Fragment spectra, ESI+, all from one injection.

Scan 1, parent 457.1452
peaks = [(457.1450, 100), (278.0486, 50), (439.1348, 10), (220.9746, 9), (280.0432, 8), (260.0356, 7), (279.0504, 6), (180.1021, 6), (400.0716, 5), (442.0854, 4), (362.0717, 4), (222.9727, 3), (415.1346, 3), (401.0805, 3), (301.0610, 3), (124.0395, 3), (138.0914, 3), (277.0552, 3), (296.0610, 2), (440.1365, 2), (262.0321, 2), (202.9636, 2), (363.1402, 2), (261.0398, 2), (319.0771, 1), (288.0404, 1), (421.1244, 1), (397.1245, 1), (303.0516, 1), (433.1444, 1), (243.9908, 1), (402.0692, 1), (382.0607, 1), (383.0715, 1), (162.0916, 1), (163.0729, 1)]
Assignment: Precursor loses H2O to 439.1348. Small ions: 138.0914 C8H12NO+, 124.0395 C6H6NO2+. Elutes at 3.9 min.

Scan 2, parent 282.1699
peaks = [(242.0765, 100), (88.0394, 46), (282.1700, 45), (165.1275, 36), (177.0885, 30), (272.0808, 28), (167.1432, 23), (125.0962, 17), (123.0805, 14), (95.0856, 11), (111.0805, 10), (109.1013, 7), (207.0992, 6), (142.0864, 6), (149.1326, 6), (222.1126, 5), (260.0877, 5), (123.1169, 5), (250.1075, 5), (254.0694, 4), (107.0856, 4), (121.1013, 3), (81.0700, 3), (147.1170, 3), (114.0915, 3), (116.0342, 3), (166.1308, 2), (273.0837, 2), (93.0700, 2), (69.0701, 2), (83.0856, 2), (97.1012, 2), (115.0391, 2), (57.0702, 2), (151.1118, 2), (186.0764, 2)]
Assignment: Ion formula probably C15H24NO4+. Elutes at 3.9 min.

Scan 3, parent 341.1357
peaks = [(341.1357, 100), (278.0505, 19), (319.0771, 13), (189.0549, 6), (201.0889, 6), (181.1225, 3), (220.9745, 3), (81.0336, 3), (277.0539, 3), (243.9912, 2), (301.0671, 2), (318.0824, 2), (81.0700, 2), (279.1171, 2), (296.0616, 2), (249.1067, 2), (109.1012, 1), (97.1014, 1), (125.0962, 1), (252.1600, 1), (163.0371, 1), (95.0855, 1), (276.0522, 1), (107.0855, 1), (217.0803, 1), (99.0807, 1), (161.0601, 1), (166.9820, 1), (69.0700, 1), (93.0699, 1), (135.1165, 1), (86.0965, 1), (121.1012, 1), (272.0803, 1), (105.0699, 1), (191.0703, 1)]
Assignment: The ion is C18H22NaO5+. Another ion of the same compound would help confirm this. Elutes at 4.0 min.

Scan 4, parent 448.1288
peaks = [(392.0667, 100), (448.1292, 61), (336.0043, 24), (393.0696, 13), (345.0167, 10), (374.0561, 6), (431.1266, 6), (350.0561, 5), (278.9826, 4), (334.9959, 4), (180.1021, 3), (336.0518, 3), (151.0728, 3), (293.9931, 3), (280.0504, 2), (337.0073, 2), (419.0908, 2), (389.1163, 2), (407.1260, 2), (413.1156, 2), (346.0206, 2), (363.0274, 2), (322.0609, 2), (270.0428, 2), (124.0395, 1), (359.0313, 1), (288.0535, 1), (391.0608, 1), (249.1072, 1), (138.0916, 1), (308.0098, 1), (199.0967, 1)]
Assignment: Reads as metal adduct ion. Elutes at 4.0 min.

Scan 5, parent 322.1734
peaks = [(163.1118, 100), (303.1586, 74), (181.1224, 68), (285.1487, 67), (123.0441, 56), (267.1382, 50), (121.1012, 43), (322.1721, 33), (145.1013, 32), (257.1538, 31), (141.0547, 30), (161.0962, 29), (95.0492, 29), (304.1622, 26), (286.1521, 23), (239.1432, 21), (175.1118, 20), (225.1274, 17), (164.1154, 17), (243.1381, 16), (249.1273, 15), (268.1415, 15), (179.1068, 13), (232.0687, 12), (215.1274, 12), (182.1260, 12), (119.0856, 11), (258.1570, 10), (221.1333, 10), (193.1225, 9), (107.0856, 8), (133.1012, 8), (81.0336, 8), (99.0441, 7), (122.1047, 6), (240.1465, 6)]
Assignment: Likely formula C18H24O5 ([M+H]+, ion C18H25O5+). What was isolated is the M+1 isotope of that ion. Elutes at 3.9 min.

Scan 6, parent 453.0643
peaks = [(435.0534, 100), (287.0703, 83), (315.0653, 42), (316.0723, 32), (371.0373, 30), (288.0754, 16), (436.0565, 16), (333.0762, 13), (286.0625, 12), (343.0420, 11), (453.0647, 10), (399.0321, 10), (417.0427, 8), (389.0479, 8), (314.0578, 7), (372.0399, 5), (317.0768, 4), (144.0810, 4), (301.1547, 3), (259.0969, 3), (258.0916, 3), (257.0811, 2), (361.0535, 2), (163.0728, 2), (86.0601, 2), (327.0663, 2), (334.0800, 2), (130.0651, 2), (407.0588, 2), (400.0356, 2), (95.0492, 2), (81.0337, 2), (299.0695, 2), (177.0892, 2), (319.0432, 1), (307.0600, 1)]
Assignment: Likely formula C23H16O8S ([M+H]+, ion C23H17O8S+). Elutes at 3.9 min.
Peaks: 286.0625 = C19H10O3+• | 287.0703 = C19H11O3+ | 315.0653 = C20H11O4+ | 316.0723 = C20H12O4+• | 333.0762 = C20H13O5+ | 343.0420 = C21H11O3S+ | 389.0479 = C22H13O5S+ (loss of CH2O2 + H2O) | 417.0427 = C23H13O6S+ (loss of 2 H2O) | 435.0534 = C23H15O7S+ (loss of H2O) | 453.0647 = precursor

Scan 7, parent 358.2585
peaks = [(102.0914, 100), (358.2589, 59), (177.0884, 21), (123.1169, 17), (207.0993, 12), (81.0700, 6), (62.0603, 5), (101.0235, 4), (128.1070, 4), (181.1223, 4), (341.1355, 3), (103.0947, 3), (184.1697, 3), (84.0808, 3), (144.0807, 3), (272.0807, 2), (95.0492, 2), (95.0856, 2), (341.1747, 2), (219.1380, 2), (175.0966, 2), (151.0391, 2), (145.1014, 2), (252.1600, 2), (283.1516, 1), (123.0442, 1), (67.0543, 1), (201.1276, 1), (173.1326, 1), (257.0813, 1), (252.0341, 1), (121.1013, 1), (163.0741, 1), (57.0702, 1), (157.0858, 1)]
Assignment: Ion formula probably C19H36NO5+. Elutes at 3.9 min.
Ranked candidates for C19H35NO5 [M+H]+: 12% CCCCOC(=O)CCC(=O)OC1CC(C)(C)N(CCO)C(C)(C)C1 (in silico) | 88% something else
Peaks: 62.0603 = C2H8NO+ | 81.0700 = C6H9+ | 101.0235 = C4H5O3+ | 102.0914 = C5H12NO+ | 123.1169 = C9H15+ | 128.1070 = C7H14NO+ | 358.2589 = precursor

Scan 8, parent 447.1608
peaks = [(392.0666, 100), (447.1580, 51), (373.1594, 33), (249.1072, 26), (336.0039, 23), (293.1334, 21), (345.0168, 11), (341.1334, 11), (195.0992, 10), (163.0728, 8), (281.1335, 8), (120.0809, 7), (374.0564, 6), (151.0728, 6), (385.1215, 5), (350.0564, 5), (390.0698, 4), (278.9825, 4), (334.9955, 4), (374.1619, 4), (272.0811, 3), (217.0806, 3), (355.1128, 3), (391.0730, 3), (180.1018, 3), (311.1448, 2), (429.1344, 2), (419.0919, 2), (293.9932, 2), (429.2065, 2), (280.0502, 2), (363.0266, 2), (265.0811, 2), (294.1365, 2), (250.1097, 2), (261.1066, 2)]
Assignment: Precursor loses C2H2O3 to 373.1594. Small ions: 120.0809 C8H10N+. Elutes at 3.9 min.

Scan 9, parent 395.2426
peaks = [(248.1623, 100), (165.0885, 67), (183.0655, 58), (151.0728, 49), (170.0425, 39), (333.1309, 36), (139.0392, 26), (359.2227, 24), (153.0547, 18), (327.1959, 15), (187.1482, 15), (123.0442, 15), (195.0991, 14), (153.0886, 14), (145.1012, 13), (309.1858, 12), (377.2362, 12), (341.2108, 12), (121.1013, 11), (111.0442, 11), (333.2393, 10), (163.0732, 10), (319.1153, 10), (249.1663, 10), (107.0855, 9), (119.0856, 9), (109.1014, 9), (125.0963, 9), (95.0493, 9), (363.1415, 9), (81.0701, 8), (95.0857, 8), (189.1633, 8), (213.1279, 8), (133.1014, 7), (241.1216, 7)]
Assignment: Ion formula probably C22H35O6+. Elutes at 3.9 min.
Peaks: 81.0701 = C6H9+ | 95.0493 = C6H7O+ | 95.0857 = C7H11+ | 107.0855 = C8H11+ | 109.1014 = C8H13+ | 111.0442 = C6H7O2+ | 119.0856 = C9H11+ | 121.1013 = C9H13+ | 123.0442 = C7H7O2+ | 125.0963 = C8H13O+ | 133.1014 = C10H13+ | 139.0392 = C7H7O3+ | 145.1012 = C11H13+ | 153.0547 = C8H9O3+ | 183.0655 = C9H11O4+ | 187.1482 = C14H19+ | 189.1633 = C14H21+ | 213.1279 = C15H17O+ | 309.1858 = C21H25O2+ (loss of CH10O4) | 327.1959 = C21H27O3+ (loss of CH8O3) | 341.2108 = C22H29O3+ (loss of 3 H2O) | 359.2227 = C22H31O4+ (loss of 2 H2O)

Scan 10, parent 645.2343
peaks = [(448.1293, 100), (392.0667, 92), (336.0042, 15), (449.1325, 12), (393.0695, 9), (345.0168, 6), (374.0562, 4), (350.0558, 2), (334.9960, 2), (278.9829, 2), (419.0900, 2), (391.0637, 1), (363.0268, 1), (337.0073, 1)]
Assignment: Ion formula probably C33H39O13+. What was isolated is the M+2 isotope of that ion. Elutes at 3.9 min.

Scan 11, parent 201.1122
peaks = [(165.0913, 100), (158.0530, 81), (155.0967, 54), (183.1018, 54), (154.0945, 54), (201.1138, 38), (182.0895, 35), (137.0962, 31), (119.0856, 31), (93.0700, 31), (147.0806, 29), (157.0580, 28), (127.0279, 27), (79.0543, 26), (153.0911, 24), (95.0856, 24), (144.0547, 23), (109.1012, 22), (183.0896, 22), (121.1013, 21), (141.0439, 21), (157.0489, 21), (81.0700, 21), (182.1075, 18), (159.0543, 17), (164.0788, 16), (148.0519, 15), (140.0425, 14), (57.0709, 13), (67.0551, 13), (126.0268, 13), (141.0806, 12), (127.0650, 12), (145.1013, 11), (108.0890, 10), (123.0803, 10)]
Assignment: Likely formula C10H16O4 ([M+H]+, ion C10H17O4+). Elutes at 4.0 min.

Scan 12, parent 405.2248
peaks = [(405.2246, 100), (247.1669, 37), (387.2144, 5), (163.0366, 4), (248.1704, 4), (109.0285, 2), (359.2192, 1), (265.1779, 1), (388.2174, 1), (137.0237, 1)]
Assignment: Likely formula C21H34O6 ([M+Na]+, ion C21H34NaO6+). Likely class: Prenol lipids. Elutes at 3.8 min.
Ranked candidates for C21H34O6 [M+Na]+: 10% BCA 6, CC(CCC(O)C(C)(C)O)C1=CCC(C)(O)C1CC1=C(O)C(O)CCC1=O | 5% Bicycloalternarene B, CC(=CCCC(C)(O)C1CC2=C(CCC(O)C2=O)O1)CCC(O)C(C)(C)O | 4% Bicycloalternarene A, CC(C)=CCCC(C)(O)C(O)CCC(C)(O)C1CC2=C(CCC(O)C2=O)O1 | 81% something else
Peaks: 109.0285 = C6H5O2+ | 163.0366 = C7H8NaO3+ | 247.1669 = C14H24NaO2+ | 387.2144 = C21H32NaO5+ (loss of H2O) | 405.2246 = precursor

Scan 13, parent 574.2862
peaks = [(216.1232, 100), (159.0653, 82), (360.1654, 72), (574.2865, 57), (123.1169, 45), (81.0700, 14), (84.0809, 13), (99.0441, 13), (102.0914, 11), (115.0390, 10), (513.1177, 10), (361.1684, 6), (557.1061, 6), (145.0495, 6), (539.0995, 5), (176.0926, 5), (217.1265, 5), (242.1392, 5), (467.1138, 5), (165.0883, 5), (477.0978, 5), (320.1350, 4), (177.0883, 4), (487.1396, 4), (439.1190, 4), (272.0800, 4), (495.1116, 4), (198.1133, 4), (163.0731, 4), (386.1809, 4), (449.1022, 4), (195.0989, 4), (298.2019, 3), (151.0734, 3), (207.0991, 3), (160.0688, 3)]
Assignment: Ion formula probably C27H44NO12+. Elutes at 4.0 min.
Peaks: 81.0700 = C6H9+ | 84.0809 = C5H10N+ | 99.0441 = C5H7O2+ | 102.0914 = C5H12NO+ | 115.0390 = C5H7O3+ | 123.1169 = C9H15+ | 145.0495 = C6H9O4+ | 159.0653 = C7H11O4+ | 176.0926 = C7H14NO4+ | 216.1232 = C10H18NO4+ | 242.1392 = C12H20NO4+ | 320.1350 = C13H22NO8+ | 360.1654 = C16H26NO8+ | 574.2865 = precursor

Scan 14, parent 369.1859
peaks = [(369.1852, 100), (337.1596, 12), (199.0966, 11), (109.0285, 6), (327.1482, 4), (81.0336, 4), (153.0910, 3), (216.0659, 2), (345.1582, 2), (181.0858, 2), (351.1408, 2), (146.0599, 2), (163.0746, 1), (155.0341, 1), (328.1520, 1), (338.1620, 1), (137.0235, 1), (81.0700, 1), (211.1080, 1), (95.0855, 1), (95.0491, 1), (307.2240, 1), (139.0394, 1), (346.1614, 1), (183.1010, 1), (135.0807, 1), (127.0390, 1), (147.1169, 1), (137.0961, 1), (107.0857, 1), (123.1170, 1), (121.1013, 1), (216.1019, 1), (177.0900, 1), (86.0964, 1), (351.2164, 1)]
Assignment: [M+Na]+ of C13H26N6O5; best candidate, uncertain: COCNc1nc(N(COC)COC)nc(N(COC)COC)n1. Another ion of the same compound would help confirm this. Elutes at 3.8 min.
Peaks: 81.0336 = C5H5O+ | 81.0700 = C6H9+ | 86.0964 = C5H12N+ | 95.0491 = C6H7O+ | 95.0855 = C7H11+ | 107.0857 = C8H11+ | 109.0285 = C6H5O2+ | 121.1013 = C9H13+ | 123.1170 = C9H15+ | 127.0390 = C6H7O3+ | 135.0807 = C9H11O+ | 137.0235 = C7H5O3+ | 137.0961 = C9H13O+ | 139.0394 = C7H7O3+ | 146.0599 = C9H8NO+ | 153.0910 = C9H13O2+ | 155.0341 = C7H7O4+ | 211.1080 = C10H15N2O3+ | 337.1596 = C12H22N6NaO4+ (loss of CH4O) | 369.1852 = precursor

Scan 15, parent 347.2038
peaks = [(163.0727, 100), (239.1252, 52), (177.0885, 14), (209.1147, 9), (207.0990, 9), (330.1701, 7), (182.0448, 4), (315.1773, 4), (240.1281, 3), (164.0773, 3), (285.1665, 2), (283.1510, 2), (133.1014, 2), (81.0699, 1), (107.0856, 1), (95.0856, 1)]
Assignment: [M+H]+ of C13H26N6O5; best candidate, uncertain: COCNc1nc(N(COC)COC)nc(N(COC)COC)n1. Likely class: Triazines. Elutes at 3.8 min.
Ranked candidates for C13H26N6O5 [M+H]+: 69% COCNc1nc(N(COC)COC)nc(N(COC)COC)n1 | 31% something else
Peaks: 163.0727 = C6H7N6+ | 177.0885 = C7H9N6+ | 182.0448 = C8H8NO4+

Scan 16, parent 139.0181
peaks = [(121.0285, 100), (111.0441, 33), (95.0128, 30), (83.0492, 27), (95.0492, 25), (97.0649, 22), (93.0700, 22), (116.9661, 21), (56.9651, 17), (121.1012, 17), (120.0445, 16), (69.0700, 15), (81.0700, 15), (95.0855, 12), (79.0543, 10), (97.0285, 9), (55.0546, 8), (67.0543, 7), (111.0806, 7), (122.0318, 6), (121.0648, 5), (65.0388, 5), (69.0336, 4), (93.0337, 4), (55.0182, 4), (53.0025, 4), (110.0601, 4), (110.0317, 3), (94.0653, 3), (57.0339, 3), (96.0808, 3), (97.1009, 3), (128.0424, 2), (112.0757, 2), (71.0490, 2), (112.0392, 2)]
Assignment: No annotation. Elutes at 3.8 min.

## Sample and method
Source: Alternaria
Mass spectrometer: Q Exactive
Extract: ethyl acetate
Method: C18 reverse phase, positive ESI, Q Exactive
Time: 3 weeks
Material: fungal culture extract
Title: Chemical and Genetic Fungal Diversity
